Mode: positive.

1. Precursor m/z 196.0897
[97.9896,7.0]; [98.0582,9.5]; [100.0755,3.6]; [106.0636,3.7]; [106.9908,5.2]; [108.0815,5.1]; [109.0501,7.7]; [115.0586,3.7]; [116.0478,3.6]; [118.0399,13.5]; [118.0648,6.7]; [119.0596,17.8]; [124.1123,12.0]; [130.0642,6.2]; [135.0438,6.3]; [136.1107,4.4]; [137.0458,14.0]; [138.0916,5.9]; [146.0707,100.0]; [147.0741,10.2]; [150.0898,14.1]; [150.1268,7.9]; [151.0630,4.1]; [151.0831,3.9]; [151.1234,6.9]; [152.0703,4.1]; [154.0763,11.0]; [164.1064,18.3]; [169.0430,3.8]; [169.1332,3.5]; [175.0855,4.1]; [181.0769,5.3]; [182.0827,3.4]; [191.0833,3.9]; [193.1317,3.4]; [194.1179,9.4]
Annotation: Small ions: 108.0815 C7H10N+. RT 3.9 min.

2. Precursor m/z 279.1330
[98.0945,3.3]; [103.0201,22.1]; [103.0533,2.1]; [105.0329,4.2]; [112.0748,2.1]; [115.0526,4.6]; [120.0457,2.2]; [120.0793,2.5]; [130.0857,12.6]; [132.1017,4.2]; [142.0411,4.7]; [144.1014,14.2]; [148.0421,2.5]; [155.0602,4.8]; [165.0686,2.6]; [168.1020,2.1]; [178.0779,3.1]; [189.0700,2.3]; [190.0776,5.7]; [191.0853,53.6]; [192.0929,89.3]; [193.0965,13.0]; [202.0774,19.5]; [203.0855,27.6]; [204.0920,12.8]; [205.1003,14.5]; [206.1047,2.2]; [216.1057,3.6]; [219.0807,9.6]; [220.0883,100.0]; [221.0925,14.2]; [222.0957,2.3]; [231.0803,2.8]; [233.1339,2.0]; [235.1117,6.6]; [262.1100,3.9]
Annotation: Formula candidates: C11H23N2O4S+, score 0.25. RT 3.7 min.

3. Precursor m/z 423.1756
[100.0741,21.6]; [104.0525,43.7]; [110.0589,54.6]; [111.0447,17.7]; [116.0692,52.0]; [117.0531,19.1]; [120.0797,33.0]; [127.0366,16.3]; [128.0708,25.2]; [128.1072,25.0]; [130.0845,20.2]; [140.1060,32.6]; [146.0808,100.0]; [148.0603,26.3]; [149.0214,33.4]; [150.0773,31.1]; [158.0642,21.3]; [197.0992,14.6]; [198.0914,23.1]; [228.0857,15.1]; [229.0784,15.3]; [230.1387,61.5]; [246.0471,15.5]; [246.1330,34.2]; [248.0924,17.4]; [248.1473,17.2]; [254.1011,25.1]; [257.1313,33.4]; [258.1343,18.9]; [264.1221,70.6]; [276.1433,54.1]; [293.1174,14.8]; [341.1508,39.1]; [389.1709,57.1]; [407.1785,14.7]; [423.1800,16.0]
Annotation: Small ions: 117.0531 C5H9O3+, 116.0692 C5H10NO2+. RT 4.0 min.

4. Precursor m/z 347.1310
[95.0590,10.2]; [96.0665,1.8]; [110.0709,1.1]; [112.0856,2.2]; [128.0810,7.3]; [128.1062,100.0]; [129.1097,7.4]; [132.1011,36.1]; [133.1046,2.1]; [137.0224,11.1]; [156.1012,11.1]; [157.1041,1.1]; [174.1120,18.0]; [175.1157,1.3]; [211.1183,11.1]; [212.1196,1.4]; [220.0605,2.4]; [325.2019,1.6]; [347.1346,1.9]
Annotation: C16H19N4O5+; most likely C16H18N4O5 as [M+H]+. No structure assigned. A better scan would help confirm this. (p = 0.73). RT 3.8 min.
Fragment ions: 95.0590 C5H7N2+ | 128.0810 C5H10N3O+ | 128.1062 C7H14NO+ | 132.1011 C6H14NO2+ | 137.0224 C7H5O3+ | 156.1012 C8H14NO2+ | 211.1183 C9H15N4O2+ | 347.1346 C16H19N4O5+ precursor
Structure candidates for C16H18N4O5 [M+H]+, most likely first: 0.22 CC1OC(c2cccc(O)c2O)=NC1C(=O)N(O)CCc1c[nH]cn1 | 0.16 OPV, CC1ON(CCc2cnc[nH]2)C(=O)C1NC(=O)c1cccc(O)c1O | 0.62 not listed

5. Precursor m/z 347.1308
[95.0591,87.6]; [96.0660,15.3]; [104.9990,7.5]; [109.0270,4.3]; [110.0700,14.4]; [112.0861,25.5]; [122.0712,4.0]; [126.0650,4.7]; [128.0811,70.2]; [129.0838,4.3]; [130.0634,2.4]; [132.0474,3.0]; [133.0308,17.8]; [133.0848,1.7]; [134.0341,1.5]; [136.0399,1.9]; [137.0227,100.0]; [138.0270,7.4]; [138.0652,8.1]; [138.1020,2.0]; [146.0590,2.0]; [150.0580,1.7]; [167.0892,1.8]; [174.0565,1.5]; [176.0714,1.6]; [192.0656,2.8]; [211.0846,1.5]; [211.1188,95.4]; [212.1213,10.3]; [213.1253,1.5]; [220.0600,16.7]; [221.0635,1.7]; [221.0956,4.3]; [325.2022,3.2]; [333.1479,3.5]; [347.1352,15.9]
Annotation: C16H19N4O5+; most likely C16H18N4O5 as [M+H]+. No structure assigned. Likely class: Carboxylic acids and derivatives. (p = 0.90). RT 3.7 min.
Fragment ions: 95.0591 C5H7N2+ | 109.0270 C6H5O2+ | 110.0700 C5H8N3+ | 112.0861 C5H10N3+ | 122.0712 C6H8N3+ | 126.0650 C5H8N3O+ | 128.0811 C5H10N3O+ | 137.0227 C7H5O3+ | 138.0652 C6H8N3O+ | 211.1188 C9H15N4O2+ | 220.0600 C11H10NO4+ | 347.1352 C16H19N4O5+ precursor
Structure candidates for C16H18N4O5 [M+H]+, most likely first: 0.30 CC1OC(c2cccc(O)c2O)=NC1C(=O)N(O)CCc1c[nH]cn1 | 0.23 OPV, CC1ON(CCc2cnc[nH]2)C(=O)C1NC(=O)c1cccc(O)c1O | 0.47 not listed

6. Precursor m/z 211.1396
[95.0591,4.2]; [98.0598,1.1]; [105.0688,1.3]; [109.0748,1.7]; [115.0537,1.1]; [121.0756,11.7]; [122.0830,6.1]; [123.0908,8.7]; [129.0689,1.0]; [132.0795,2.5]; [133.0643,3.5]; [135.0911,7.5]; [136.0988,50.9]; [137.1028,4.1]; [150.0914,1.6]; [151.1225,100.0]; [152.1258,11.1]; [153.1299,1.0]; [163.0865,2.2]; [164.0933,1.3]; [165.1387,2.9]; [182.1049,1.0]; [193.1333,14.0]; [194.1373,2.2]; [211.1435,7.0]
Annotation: C11H19N2O2+; most likely C11H18N2O2 as [M+H]+. No structure assigned. (p = 0.75). RT 2.1 min.
Fragment ions: 95.0591 C5H7N2+ | 121.0756 C7H9N2+ loss of C4H10O2 | 123.0908 C7H11N2+ loss of C4H8O2 | 135.0911 C8H11N2+ loss of C3H8O2 | 151.1225 C9H15N2+ loss of C2H4O2 | 193.1333 C11H17N2O+ loss of H2O | 211.1435 C11H19N2O2+ precursor

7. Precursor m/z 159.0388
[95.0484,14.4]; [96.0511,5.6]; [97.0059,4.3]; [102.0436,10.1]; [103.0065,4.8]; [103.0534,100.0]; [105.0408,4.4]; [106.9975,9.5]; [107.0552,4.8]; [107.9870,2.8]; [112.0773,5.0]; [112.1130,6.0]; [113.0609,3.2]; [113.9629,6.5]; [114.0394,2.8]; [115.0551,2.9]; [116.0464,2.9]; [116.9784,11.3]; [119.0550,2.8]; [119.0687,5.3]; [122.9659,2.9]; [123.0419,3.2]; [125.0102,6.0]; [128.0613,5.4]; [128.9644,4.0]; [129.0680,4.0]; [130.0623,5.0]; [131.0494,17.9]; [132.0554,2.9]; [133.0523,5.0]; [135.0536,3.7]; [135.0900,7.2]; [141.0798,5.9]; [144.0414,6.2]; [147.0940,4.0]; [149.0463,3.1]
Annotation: No annotation. RT 3.6 min.

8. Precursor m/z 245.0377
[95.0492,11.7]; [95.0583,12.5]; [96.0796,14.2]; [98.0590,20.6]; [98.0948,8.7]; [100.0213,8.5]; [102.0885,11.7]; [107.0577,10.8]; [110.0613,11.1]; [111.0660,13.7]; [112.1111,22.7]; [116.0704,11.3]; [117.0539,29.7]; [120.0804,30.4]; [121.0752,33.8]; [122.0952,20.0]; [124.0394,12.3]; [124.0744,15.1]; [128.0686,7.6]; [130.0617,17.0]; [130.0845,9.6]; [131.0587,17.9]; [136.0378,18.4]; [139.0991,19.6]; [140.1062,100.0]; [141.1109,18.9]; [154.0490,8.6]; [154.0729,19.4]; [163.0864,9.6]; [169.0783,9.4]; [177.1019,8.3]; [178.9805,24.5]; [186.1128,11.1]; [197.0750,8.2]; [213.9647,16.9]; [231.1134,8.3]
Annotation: Small ions: 110.0613 C6H8NO+. RT 3.7 min.

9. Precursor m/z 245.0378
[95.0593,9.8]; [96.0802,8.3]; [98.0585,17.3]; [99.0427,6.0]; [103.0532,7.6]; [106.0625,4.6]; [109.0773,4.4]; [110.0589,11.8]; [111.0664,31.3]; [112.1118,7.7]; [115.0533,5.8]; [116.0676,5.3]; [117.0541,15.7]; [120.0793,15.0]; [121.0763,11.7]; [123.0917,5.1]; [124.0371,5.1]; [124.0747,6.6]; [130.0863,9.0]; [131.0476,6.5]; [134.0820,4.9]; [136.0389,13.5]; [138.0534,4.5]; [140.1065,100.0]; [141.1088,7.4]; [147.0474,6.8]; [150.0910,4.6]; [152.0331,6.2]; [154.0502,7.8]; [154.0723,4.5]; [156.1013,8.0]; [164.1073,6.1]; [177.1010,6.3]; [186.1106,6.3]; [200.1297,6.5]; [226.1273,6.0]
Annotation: Unassigned. RT 3.7 min.

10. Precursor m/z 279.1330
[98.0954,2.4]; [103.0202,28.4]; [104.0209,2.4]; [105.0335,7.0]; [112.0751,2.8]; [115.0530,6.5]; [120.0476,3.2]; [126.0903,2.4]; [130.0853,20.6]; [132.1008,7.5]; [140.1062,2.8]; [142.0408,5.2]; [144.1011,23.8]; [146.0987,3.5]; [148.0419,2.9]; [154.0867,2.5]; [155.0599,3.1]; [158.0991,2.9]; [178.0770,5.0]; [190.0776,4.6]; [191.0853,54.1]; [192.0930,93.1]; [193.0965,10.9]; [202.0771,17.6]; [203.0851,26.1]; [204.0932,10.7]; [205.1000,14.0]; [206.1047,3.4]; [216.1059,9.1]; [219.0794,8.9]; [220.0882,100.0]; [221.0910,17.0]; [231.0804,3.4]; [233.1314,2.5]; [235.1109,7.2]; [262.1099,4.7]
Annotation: Formula candidates: C11H23N2O4S+, score 0.30. RT 3.7 min.

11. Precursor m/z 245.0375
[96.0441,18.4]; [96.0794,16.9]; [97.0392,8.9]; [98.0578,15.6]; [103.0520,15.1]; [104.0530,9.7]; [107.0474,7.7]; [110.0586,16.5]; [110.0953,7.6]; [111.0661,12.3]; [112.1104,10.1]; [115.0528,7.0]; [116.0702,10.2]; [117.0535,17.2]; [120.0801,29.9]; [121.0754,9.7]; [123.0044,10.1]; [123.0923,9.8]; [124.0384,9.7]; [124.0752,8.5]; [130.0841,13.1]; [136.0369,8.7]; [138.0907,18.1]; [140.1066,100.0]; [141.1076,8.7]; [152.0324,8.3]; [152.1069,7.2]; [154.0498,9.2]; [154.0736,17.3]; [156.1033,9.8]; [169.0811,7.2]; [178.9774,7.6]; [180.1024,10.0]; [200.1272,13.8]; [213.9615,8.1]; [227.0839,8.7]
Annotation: Unassigned. RT 3.7 min.

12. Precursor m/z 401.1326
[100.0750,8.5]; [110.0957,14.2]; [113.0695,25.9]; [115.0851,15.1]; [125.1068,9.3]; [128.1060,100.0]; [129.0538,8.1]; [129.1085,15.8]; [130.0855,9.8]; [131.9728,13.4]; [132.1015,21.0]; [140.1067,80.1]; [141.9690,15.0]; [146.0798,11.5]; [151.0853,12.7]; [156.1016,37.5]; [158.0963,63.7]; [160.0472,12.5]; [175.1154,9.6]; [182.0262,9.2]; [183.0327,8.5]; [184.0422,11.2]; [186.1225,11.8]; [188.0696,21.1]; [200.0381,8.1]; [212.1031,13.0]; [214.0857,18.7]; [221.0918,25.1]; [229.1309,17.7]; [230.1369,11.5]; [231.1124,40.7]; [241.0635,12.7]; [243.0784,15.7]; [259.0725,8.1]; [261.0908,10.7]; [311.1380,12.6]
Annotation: Small ions: 146.0798 C6H12NO3+, 115.0851 C5H11N2O+. RT 3.9 min.

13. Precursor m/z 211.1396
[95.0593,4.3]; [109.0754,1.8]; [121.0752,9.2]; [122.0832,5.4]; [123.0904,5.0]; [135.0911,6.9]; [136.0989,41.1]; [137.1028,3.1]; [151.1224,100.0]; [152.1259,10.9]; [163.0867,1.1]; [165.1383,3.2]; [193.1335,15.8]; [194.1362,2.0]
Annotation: C11H19N2O2+; most likely C11H18N2O2 as [M+H]+. No structure assigned. (p = 0.75). RT 2.1 min.
Fragment ions: 95.0593 C5H7N2+ | 121.0752 C7H9N2+ loss of C4H10O2 | 123.0904 C7H11N2+ loss of C4H8O2 | 135.0911 C8H11N2+ loss of C3H8O2 | 151.1224 C9H15N2+ loss of C2H4O2 | 193.1335 C11H17N2O+ loss of H2O

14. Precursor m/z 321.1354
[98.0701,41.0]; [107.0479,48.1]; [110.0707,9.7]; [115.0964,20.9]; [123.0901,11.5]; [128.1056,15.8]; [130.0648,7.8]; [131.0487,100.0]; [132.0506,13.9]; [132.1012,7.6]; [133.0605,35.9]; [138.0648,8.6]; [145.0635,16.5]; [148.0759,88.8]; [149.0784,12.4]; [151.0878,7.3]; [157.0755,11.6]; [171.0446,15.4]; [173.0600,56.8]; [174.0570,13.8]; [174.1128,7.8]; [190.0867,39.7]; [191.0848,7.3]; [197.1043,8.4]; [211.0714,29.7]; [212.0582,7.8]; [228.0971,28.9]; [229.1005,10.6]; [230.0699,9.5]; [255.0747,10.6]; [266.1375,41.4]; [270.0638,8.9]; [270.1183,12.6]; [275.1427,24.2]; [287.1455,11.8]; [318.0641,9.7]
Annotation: Losses from the precursor: H2S to 287.1455. Small ions: 130.0648 C9H8N+. RT 4.0 min.

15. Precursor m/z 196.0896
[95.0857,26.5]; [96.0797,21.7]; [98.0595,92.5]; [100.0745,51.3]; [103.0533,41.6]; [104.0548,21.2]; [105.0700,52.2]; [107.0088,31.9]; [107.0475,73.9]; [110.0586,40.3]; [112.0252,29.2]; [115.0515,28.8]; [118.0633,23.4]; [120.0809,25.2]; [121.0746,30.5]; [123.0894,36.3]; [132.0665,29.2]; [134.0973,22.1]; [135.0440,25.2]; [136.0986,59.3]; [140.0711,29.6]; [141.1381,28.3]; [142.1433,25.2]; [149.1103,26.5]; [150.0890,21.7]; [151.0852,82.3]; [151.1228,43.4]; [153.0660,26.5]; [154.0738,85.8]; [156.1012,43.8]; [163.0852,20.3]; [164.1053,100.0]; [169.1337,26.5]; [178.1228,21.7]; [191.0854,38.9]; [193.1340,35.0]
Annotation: Small ions: 95.0857 C7H11+. RT 3.8 min.

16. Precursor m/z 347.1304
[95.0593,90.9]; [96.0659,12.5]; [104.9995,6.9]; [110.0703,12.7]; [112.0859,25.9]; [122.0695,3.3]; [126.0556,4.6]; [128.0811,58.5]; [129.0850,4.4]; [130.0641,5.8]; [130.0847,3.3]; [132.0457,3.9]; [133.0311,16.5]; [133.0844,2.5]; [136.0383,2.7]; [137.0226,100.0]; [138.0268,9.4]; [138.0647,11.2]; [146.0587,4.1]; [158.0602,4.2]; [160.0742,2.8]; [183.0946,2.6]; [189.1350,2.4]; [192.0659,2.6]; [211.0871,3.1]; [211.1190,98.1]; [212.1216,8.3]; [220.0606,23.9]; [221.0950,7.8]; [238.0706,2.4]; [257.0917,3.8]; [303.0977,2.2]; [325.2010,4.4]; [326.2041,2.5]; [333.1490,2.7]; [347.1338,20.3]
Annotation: C16H19N4O5+; most likely C16H18N4O5 as [M+H]+. No structure assigned. (p = 0.89). RT 3.7 min.
Fragment ions: 95.0593 C5H7N2+ | 110.0703 C5H8N3+ | 112.0859 C5H10N3+ | 126.0556 C6H8NO2+ | 128.0811 C5H10N3O+ | 130.0641 C9H8N+ | 137.0226 C7H5O3+ | 138.0647 C6H8N3O+ | 146.0587 C9H8NO+ | 158.0602 C10H8NO+ | 220.0606 C11H10NO4+ | 347.1338 C16H19N4O5+ precursor
Structure candidates for C16H18N4O5 [M+H]+, most likely first: 0.30 CC1OC(c2cccc(O)c2O)=NC1C(=O)N(O)CCc1c[nH]cn1 | 0.23 OPV, CC1ON(CCc2cnc[nH]2)C(=O)C1NC(=O)c1cccc(O)c1O | 0.47 not listed

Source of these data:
Organism: Photorhabdus or Xenorhabdus
Instrument: impact
Preparation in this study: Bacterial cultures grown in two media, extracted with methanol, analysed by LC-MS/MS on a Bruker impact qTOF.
Method: Bruker impact qTOF LC-MS/MS
Material: bacterial culture extract
Extract: methanol
Data set: PhotoXeno Thai screen
Repository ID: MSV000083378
